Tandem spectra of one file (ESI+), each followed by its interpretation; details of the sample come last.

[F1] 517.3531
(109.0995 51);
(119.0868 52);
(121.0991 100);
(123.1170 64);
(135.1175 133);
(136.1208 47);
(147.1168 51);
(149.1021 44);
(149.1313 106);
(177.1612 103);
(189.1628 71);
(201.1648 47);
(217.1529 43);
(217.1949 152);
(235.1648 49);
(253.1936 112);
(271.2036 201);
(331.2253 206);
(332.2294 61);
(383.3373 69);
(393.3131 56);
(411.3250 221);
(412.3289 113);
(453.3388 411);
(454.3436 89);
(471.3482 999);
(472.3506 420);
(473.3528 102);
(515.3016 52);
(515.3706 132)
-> Losses from the precursor: CH2O2 to 471.3482, CH2O2 + H2O to 453.3388. Low-mass fragments fit 149.1313 C11H17+, 147.1168 C11H15+, 123.1170 C9H15+. Formula: undetermined. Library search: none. Retention 428 s.

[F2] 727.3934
(97.1011 48) <C7H13+>;
(123.1166 24);
(125.0963 114) <C8H13O+>;
(153.0903 29);
(171.1015 230) <C9H15O3+>;
(172.1088 31);
(189.1108 322) <C9H17O4+>;
(190.1131 39);
(190.9983 42);
(227.1267 999) <C12H19O4+>;
(228.1301 102);
(239.2352 109) <C16H31O+>;
(245.1375 870) <C12H21O5+>;
(246.1409 79);
(257.2480 23);
(311.1502 31);
(313.2736 805) <C19H37O3+>;
(314.2772 185);
(315.2781 26);
(331.2857 20);
(373.1827 23);
(453.1437 93) <C18H29O11S+>;
(471.1539 59) <C18H31O12S+>;
(472.1571 25);
(483.3679 497) <C28H51O6+>;
(484.3718 151);
(485.3750 28);
(539.2906 38);
(725.3863 24)
-> A weak lead: SQDG 25:1;O2, C34H62O14S, [M+H]+. Retention 446 s.

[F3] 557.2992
(83.0853 55) <C6H11+>;
(85.1021 53);
(95.0854 75) <C7H11+>;
(109.1000 105) <C8H13+>;
(123.1158 84) <C9H15+>;
(137.1341 41);
(151.1422 38);
(155.1812 33);
(221.2266 35);
(239.2367 610) <C16H31O+>;
(240.2380 138);
(257.2498 122);
(275.2540 30);
(313.2737 999) <C19H37O3+>;
(314.2788 307);
(315.2820 29);
(331.2870 46);
(555.3703 31)
-> A weak lead: SQMG 16:0, C25H48O11S, [M+H]+. Retention 413 s.

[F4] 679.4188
(135.1167 11);
(215.1415 13);
(419.3278 24);
(420.3351 12);
(459.3253 21);
(519.3453 121);
(520.3474 43);
(559.3746 59);
(560.3793 18);
(579.3735 18);
(580.3685 12);
(619.3950 317) <C37H56NaO6+ (C2H4O2 lost)>;
(620.3984 156);
(621.4050 24);
(677.4141 22);
(677.4614 24);
(679.4194 999)
-> Tentative composition C39H60NaO8+. Retention 515 s.

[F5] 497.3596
(119.0472 8) <C6H8NaO+>;
(135.1158 5) <C10H15+>;
(149.0566 57) <C7H10NaO2+>;
(150.0621 16);
(230.1644 32);
(231.1713 30) <C14H24NaO+>;
(248.1738 11);
(249.1806 15) <C14H26NaO2+>;
(262.1530 32);
(275.1613 11) <C15H24NaO3+>;
(289.1776 113);
(290.1811 42);
(291.1946 33) <C18H27O3+>;
(292.2017 11);
(307.1915 7);
(308.1925 5);
(495.3394 15);
(497.3595 999) <C30H50NaO4+ precursor>
-> Likely formula C30H50O4 ([M+Na]+, ion C30H50NaO4+). This ion alone may not settle the call. Retention 482 s.

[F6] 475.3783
(95.0849 83) <C7H11+>;
(105.0693 133) <C8H9+>;
(107.0854 81) <C8H11+>;
(119.0831 178);
(121.1011 180) <C9H13+>;
(123.1167 146) <C9H15+>;
(133.1007 171) <C10H13+>;
(135.1164 319) <C10H15+>;
(139.1083 95);
(145.1004 60) <C11H13+>;
(147.1158 92) <C11H15+>;
(149.1318 106) <C11H17+>;
(153.0915 107) <C9H13O2+>;
(157.1004 144) <C12H13+>;
(159.1174 202);
(161.1344 83);
(171.1155 116) <C13H15+>;
(173.1335 112);
(175.1075 58);
(175.1478 999) <C13H19+>;
(176.1521 129);
(187.1464 53);
(189.1651 144);
(191.1787 826) <C14H23+>;
(192.1823 131);
(203.1772 83);
(207.1743 61) <C14H23O+>;
(209.1890 356) <C14H25O+>;
(213.1635 318) <C16H21+>;
(214.1657 53);
(219.1758 58);
(231.1747 381) <C16H23O+>;
(232.1774 69);
(249.1836 333) <C16H25O2+>;
(250.1902 47);
(267.1952 128) <C16H27O3+>
-> Likely formula C30H50O4 ([M+H]+, ion C30H51O4+). Retention 482 s.
Ranked candidates for C30H50O4 [M+H]+: CCC=CCC=CCC=CCC=CCCC(=O)OC(CCCCCC)CCCCCCC(=O)O: 0.46 | 9-[(Z)-tetradec-9-enoyl]oxyhexadeca-7,10,13-trienoic acid, CCC=CCC=CC(C=CCCCCCC(=O)O)OC(=O)CCCCCCCC=CCCCC: 0.24 | something else: 0.30

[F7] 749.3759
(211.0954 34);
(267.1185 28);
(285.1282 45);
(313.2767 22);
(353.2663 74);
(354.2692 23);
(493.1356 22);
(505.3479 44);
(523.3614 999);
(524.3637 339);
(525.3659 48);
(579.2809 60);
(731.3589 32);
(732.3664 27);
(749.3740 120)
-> A weak lead: SQDG 25:1;O2, C34H62O14S, [M+Na]+. This ion alone may not settle the call. Retention 446 s.

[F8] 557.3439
(191.1040 50) <C10H16NaO2+>;
(245.1529 44) <C16H21O2+>;
(247.1336 58) <C15H19O3+>;
(262.1507 76);
(263.1602 191) <C14H24NaO3+>;
(294.1443 46);
(495.3492 44);
(539.3351 127) <C31H48NaO6+ (H2O lost)>;
(540.3336 37);
(555.3251 49);
(557.3425 999) <C31H50NaO7+ precursor>
-> Tentative composition C31H50NaO7+. Retention 428 s.

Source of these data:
Source given for the study: food metagenome
Acquired on: maXis
Method: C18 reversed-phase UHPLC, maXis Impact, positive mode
Extract: ethanol
Material: Oolong tea
Project: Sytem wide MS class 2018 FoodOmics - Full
